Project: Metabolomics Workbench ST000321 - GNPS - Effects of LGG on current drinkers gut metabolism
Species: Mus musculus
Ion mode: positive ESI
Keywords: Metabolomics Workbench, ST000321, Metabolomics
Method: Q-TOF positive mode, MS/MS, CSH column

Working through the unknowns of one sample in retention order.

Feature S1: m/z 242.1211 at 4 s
51.0237 [23] (C4H3+ loss of C8H17NO2S)
91.0532 [19] (C7H7+ loss of C5H13NO2S)
91.0886 [5]
93.0532 [14]
106.0682 [100] (C4H12NS+ loss of C8H8O2)
106.1302 [4]
107.0982 [5]
150.0581 [3]
152.0528 [5] (C8H10NS+ loss of C4H10O2)
196.0846 [5]
196.1066 [3]
198.1136 [4]
200.0831 [13]
201.1078 [6]
210.7933 [3]
229.1395 [3]
235.8247 [4]
Annotation?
Ion C12H20NO2S+, likely [M+H]+ of C12H19NO2S; structure open. Confidence 0.71.

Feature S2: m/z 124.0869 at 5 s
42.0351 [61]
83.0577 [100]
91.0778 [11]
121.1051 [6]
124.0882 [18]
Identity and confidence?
Ion formula probably C6H10N3+. Some main peaks are unassigned, so the spectrum may be mixed.

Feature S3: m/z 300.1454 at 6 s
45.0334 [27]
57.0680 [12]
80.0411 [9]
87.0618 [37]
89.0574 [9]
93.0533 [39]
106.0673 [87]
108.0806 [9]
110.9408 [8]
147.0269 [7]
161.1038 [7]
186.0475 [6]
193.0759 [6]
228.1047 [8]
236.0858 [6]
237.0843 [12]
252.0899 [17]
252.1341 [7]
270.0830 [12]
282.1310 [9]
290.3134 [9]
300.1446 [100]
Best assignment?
Small ions: 108.0806 C7H10N+, 45.0334 C2H5O+. No confident formula. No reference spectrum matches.

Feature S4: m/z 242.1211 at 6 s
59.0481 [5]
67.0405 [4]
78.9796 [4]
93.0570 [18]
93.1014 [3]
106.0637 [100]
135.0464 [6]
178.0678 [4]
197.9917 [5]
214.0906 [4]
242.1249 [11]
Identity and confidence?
Ion formula probably C12H20NO2S+. A better scan would help confirm this.

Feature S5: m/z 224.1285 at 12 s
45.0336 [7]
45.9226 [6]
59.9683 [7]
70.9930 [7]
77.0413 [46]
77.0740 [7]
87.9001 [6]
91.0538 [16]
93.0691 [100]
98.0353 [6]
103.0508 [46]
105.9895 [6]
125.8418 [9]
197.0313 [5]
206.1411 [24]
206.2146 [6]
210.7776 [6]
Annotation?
The ion is C12H18NO3+.

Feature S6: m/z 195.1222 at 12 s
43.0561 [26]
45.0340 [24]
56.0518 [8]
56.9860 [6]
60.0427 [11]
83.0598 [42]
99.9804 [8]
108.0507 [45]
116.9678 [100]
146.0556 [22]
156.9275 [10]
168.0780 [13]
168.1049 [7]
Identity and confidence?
Small ions: 83.0598 C4H7N2+, 45.0340 C2H5O+. No confident formula. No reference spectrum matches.

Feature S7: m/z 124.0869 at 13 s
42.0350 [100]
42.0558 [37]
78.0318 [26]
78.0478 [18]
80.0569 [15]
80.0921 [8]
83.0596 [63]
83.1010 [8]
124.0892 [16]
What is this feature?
The ion is C6H10N3+. A better scan would help confirm this.

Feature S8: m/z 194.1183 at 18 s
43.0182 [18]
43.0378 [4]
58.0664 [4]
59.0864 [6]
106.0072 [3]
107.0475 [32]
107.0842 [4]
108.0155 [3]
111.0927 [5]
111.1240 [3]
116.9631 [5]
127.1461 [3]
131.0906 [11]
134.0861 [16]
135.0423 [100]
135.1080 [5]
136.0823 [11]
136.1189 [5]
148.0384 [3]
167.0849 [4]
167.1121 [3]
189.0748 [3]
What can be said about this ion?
The ion is C11H16NO2+. Some main peaks are unassigned, so the spectrum may be mixed.

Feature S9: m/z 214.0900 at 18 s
74.8976 [3]
93.0581 [20] (C6H7N+•)
106.0643 [100] (C7H8N+ loss of C3H8O2S)
109.0386 [8]
121.0932 [7]
150.0356 [10]
150.0655 [5]
168.0516 [5]
214.0928 [24]
Which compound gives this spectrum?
Ion C10H16NO2S+, likely [M+H]+ of C10H15NO2S; structure open. A better scan would help confirm this. Confidence 0.87.

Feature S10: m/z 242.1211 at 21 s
65.9511 [3]
70.9238 [2]
78.9850 [6] (CH3O2S+ loss of C11H17N)
87.9650 [2]
101.0402 [3]
106.0647 [100] (C7H8N+ loss of C5H12O2S)
168.0529 [8]
196.0776 [9]
212.0344 [11]
212.0795 [4]
214.0764 [4]
225.1396 [15]
What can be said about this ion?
Ion C12H20NO2S+, likely [M+H]+ of C12H19NO2S; structure open. A better scan would help confirm this. Confidence 0.90.

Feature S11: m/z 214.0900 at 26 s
87.9747 [3]
93.0626 [11]
106.0648 [100] (C7H8N+ loss of C3H8O2S)
106.0983 [8]
109.0728 [3]
118.0621 [12]
131.0728 [8]
131.1150 [3]
134.0878 [7]
134.1169 [4]
134.1389 [2]
150.0348 [4]
158.1048 [4]
178.0643 [6]
178.0925 [3]
186.0470 [3]
186.0901 [15]
197.0920 [6]
200.0992 [2]
Which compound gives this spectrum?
Ion formula probably C10H16NO2S+. Confidence 0.65.

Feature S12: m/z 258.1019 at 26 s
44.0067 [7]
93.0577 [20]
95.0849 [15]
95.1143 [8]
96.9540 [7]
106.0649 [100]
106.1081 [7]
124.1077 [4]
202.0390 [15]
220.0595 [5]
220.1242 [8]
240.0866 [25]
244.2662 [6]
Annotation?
Mass differences fit C4H8 to 202.0390. Small ions: 106.0649 C7H8N+. No confident formula. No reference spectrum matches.

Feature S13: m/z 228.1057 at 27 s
66.9625 [4]
79.0521 [16]
99.8772 [4]
106.0652 [100] (C7H8N+ loss of C4H10O2S)
130.9664 [15]
148.1075 [17]
150.0349 [16]
150.0639 [6]
163.9827 [3]
168.0474 [64] (C8H10NOS+ loss of C3H8O)
170.0639 [11] (C8H12NOS+ loss of C3H6O)
186.0565 [51]
186.1081 [4]
190.1985 [3]
208.9887 [4]
Identity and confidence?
Ion C11H18NO2S+, likely [M+H]+ of C11H17NO2S; structure open. A better scan would help confirm this. Confidence 0.87.

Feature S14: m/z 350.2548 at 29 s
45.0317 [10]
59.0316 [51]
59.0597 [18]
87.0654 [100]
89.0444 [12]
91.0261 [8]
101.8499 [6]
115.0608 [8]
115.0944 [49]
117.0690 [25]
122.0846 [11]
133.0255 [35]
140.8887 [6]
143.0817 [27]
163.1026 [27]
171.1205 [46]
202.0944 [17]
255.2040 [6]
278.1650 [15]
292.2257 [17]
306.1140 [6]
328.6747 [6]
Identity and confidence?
Small ions: 143.0817 C6H11N2O2+, 117.0690 C9H9+, 59.0597 C2H7N2+. No confident formula. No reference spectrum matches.

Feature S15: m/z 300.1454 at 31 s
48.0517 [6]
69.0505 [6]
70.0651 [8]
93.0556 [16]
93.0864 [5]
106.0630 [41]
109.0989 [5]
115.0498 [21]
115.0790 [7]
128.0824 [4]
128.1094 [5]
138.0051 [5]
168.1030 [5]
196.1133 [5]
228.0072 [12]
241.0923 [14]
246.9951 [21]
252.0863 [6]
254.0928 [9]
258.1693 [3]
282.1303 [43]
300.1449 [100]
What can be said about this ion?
Mass differences fit C5H8O4 to 168.1030. Small ions: 115.0498 C4H7N2O2+, 70.0651 C4H8N+. Possible markers: 70.0651 (proline immonium). No confident formula. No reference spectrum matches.

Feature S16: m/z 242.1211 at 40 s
62.9929 [6]
81.0731 [6]
93.0543 [9]
106.0644 [100] (C7H8N+ loss of C5H12O2S)
106.1430 [3]
109.0386 [5]
120.0770 [3]
122.0577 [6]
127.9698 [4]
134.0425 [9]
142.0317 [3]
178.0670 [20]
192.8915 [3]
196.0792 [4]
210.8274 [3]
214.0876 [20]
214.1340 [6]
228.0093 [3]
236.8621 [5]
242.1191 [27] (precursor)
Which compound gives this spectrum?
Ion C12H20NO2S+, likely [M+H]+ of C12H19NO2S; structure open. Class: Benzene and substituted derivatives. A better scan would help confirm this. Confidence 0.76.

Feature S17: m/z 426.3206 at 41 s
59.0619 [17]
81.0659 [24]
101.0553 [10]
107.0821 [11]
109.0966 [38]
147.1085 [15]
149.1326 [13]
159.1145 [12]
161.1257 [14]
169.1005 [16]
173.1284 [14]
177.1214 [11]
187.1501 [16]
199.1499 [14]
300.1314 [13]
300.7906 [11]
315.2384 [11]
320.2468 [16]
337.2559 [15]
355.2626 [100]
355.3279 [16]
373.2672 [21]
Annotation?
Tentatively cholic acid, CC(CCC(=O)O)C1CCC2C3C(O)CC4CC(O)CCC4(C)C3CC(O)C12C or a related isomer (C24H40O5, [M+NH4]+). Some main peaks are unassigned, so the spectrum may be mixed.

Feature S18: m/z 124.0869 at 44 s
42.0337 [100] (C2H4N+ loss of C4H6N2)
62.9810 [4]
80.0439 [25]
83.0643 [48]
84.0430 [13]
101.0744 [4]
109.0629 [5]
116.9694 [4]
Which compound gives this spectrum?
The ion is C6H10N3+. Class: Organonitrogen compounds. A better scan would help confirm this. Confidence 0.98.

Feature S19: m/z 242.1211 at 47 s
78.0365 [18] (C2H8NS+ loss of C10H12O2)
78.0645 [6]
78.0874 [2]
93.0557 [7]
96.0674 [6]
96.0889 [2]
99.8539 [2]
106.0648 [100] (C7H8N+ loss of C5H12O2S)
106.1397 [4]
108.0699 [3]
121.1095 [5]
139.0822 [6]
150.0358 [8]
160.0354 [8]
178.0783 [7]
196.0897 [9]
214.0896 [6] (C10H16NO2S+ loss of C2H4)
224.1149 [3]
What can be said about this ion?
Ion C12H20NO2S+, likely [M+H]+ of C12H19NO2S; structure open. Class: Benzene and substituted derivatives. Confidence 0.82.

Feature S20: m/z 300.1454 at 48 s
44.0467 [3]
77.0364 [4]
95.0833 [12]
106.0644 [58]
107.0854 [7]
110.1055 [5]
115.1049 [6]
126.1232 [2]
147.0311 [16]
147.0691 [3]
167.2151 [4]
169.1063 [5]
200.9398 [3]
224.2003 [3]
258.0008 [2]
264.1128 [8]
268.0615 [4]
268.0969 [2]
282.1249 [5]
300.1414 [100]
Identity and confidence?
Small ions: 107.0854 C8H11+, 106.0644 C7H8N+. Tentative formulas, best first: C14H22NO6+ 0.11. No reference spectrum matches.

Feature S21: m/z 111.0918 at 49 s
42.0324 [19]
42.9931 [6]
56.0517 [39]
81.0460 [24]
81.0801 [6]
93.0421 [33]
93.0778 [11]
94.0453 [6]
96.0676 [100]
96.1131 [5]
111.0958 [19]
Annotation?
The ion is C6H11N2+.

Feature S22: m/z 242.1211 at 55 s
43.0534 [6] (C3H7+ loss of C9H13NO2S)
59.0773 [3]
93.0602 [4]
106.0650 [100] (C7H8N+ loss of C5H12O2S)
106.1375 [2]
116.9617 [4]
125.0937 [3]
126.0431 [2]
150.0293 [15]
150.0717 [3]
166.1035 [11]
168.0611 [3]
168.1110 [4]
178.0663 [7]
202.1213 [3]
214.0795 [4]
242.1188 [6] (precursor)
What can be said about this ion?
Ion C12H20NO2S+, likely [M+H]+ of C12H19NO2S; structure open. Class: Benzene and substituted derivatives. A better scan would help confirm this. Confidence 0.76.
